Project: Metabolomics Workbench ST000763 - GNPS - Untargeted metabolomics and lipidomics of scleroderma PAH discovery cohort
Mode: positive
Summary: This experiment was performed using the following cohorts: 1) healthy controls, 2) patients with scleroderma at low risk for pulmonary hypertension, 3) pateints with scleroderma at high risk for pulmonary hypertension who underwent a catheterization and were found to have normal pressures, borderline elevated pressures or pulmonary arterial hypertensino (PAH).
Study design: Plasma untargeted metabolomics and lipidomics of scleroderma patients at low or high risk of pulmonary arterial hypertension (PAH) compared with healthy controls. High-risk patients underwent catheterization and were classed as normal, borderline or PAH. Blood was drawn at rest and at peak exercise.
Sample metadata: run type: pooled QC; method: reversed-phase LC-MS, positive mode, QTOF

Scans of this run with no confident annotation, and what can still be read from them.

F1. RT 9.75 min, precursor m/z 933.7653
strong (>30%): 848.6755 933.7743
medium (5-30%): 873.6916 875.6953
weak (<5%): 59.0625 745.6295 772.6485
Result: Best ion formula, uncertain: C59H101N2O6+. Another ion of the same compound would help confirm this. Estimated probability 0.52.
Peak assignments: 848.6755 = C54H90NO6+; 873.6916 = C56H91NO6+•; 875.6953 = C55H91N2O6+; 933.7743 = C59H101N2O6+ (precursor)

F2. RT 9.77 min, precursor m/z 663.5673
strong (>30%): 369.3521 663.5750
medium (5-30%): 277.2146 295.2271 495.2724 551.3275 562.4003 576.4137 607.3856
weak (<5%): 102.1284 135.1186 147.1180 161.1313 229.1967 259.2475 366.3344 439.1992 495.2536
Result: Ranked ion formulas (unconfirmed): C40H75N2O5+ (score 0.10, explains 44%). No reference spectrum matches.

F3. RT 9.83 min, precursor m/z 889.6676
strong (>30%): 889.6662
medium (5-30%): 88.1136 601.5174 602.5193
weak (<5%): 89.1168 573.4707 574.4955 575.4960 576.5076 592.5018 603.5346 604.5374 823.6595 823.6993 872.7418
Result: Best ion formula, uncertain: C55H94KO6+. Another ion of the same compound would help confirm this.

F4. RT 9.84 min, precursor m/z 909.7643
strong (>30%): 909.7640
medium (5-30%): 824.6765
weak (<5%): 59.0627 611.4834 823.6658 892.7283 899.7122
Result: Best ion formula, uncertain: C57H101N2O6+. Another ion of the same compound would help confirm this. Estimated probability 0.52.
Peak assignments: 824.6765 = C52H90NO6+; 909.7640 = C57H101N2O6+ (precursor)

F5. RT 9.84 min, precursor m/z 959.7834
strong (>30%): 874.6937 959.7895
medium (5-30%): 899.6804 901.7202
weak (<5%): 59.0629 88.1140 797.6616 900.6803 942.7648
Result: Best ion formula, uncertain: C61H103N2O6+. Another ion of the same compound would help confirm this. Estimated probability 0.80.
Peak assignments: 874.6937 = C56H92NO6+; 901.7202 = C58H95NO6+•; 959.7895 = C61H103N2O6+ (precursor)

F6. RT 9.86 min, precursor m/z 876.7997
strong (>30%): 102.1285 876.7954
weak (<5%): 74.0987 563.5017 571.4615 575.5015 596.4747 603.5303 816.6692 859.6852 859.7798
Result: Best ion formula, uncertain: C55H106NO6+. Estimated probability 0.87.
Peak assignments: 575.5015 = C37H67O4+; 859.7798 = C55H103O6+; 876.7954 = C55H106NO6+ (precursor)

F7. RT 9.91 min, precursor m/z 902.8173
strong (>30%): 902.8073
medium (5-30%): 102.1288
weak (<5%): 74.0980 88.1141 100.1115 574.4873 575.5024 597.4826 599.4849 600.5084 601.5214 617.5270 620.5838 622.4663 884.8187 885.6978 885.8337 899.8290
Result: Ion formula C57H108NO6+; adduct and structure open. This scan alone may not settle the call. Estimated probability 0.96.
Peak assignments: 574.4873 = C36H64NO4+; 575.5024 = C37H67O4+

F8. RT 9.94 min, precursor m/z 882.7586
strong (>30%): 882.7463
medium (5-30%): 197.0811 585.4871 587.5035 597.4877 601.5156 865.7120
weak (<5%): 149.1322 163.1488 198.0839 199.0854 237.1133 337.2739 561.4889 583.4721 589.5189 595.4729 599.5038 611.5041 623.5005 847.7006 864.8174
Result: Ion formula C56H100NO6+; adduct and structure open. Estimated probability 0.99.
Peak assignments: 197.0811 = C10H13O4+; 337.2739 = C21H37O3+; 561.4889 = C36H65O4+; 583.4721 = C38H63O4+; 585.4871 = C38H65O4+; 587.5035 = C38H67O4+; 589.5189 = C38H69O4+; 595.4729 = C39H63O4+; 597.4877 = C39H65O4+; 599.5038 = C39H67O4+; 623.5005 = C41H67O4+

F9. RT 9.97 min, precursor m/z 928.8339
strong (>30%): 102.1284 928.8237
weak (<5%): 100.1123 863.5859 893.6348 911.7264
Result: Best ion formula, uncertain: C59H110NO6+. This scan alone may not settle the call. Estimated probability 0.86.

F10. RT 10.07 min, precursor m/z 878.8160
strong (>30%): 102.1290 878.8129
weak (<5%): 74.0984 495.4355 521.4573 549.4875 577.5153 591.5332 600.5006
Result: Best ion formula, uncertain: C55H108NO6+. Estimated probability 0.82.

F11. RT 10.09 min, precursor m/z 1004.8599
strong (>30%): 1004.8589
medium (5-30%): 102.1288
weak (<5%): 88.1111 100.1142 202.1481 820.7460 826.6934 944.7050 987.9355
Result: Best ion formula, uncertain: C65H114NO6+. Estimated probability 0.73.
Peak assignments: 820.7460 = C51H98NO6+; 826.6934 = C52H92NO6+; 1004.8589 = C65H114NO6+ (precursor)

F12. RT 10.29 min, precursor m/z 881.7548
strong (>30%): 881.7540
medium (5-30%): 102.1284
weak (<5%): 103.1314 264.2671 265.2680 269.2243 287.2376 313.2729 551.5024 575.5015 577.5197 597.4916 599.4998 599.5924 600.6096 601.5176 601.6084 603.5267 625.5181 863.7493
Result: Best ion formula, uncertain: C55H102NaO6+.

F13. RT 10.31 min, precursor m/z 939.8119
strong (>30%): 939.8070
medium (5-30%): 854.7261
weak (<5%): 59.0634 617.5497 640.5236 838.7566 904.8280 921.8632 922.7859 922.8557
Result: Best ion formula, uncertain: C60H108NO6+. What was isolated is the M+1 isotope of that ion. Estimated probability 0.57.

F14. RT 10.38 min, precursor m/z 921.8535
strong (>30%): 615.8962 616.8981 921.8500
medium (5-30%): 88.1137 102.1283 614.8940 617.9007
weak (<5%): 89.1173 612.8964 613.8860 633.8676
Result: Best ion formula, uncertain: C57H113N2O6+. Another ion of the same compound would help confirm this.

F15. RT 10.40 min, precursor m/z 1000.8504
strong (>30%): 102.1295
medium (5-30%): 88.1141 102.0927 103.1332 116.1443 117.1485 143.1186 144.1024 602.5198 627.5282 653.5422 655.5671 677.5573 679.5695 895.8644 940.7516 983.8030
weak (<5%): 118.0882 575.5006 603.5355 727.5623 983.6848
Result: Best ion formula, uncertain: C60H115NNaO8+. Another ion of the same compound would help confirm this.
